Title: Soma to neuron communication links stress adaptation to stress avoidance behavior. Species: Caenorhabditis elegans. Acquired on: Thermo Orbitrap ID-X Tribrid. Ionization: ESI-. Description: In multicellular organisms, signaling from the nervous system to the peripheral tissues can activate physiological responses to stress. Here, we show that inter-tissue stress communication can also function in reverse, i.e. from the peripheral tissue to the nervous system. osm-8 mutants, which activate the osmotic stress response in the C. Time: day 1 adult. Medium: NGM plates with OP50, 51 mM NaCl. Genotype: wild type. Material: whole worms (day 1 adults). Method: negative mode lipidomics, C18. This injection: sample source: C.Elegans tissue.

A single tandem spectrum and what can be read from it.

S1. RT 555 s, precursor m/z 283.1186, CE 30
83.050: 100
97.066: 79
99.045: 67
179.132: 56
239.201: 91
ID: The ion is C14H19O6-. This scan alone may not settle the call. The spectrum may be mixed.
